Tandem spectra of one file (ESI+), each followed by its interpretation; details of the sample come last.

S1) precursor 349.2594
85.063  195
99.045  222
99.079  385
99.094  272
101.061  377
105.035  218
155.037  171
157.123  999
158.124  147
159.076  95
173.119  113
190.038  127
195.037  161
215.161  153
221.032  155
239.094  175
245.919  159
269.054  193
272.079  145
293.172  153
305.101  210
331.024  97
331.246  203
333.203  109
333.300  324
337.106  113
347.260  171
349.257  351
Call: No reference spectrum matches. No confident formula. Low-mass fragments fit 157.123 C9H17O2+, 99.045 C5H7O2+. Retention 221 s.

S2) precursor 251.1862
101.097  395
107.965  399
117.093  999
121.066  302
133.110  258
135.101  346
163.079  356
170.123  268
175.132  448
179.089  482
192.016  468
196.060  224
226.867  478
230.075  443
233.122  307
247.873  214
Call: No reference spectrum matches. No confident formula. Low-mass fragments fit 135.101 C6H15O3+, 101.097 C6H13O+. Retention 368 s.

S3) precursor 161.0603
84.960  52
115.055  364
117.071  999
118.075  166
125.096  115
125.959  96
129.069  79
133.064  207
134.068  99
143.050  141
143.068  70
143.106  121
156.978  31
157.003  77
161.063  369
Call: Likely formula C10H8O2 ([M+H]+, ion C10H9O2+). Retention 235 s.
Peak assignments: 143.050: C10H7O+ loss of H2O; 133.064: C9H9O+ loss of CO; 117.071: C9H9+ loss of CO2; 115.055: C9H7+ loss of CH2O2

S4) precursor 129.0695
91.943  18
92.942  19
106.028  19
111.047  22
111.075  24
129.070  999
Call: The ion is C10H9+. Possibly formed in the source. Retention 290 s.

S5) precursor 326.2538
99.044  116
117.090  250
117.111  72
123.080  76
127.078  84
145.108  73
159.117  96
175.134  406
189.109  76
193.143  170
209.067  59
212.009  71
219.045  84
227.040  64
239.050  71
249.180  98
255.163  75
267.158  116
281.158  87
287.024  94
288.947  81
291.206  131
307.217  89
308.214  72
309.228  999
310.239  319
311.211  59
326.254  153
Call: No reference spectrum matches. No confident formula. Losses from the precursor: NH3 to 309.228. Retention 120 s.

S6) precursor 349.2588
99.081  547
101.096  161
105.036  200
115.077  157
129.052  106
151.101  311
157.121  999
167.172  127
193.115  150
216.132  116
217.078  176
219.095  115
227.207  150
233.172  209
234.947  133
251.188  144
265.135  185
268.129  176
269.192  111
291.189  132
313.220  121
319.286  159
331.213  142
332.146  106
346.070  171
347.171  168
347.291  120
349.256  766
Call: Ion formula probably C18H37O6+. Some main peaks are unassigned, so the spectrum may be mixed. Retention 167 s.

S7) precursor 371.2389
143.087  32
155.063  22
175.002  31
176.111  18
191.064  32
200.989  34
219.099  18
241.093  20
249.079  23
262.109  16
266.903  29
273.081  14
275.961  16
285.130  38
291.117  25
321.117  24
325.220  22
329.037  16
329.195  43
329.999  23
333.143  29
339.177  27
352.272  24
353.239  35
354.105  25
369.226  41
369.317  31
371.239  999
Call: Ion formula probably C18H36NaO6+. Another ion of the same compound would help confirm this. Retention 281 s.

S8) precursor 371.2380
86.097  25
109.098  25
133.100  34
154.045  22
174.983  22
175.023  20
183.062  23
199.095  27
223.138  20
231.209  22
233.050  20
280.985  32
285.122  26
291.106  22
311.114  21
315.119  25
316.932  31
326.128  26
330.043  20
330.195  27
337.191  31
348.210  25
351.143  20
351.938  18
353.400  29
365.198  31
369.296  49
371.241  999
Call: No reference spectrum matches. No confident formula. Low-mass fragments fit 86.097 C5H12N+. Often a marker: 86.097 (leucine or isoleucine immonium); isomers are possible. Retention 173 s.

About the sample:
Mass spectrometer: maXis
Run type: blank
Title: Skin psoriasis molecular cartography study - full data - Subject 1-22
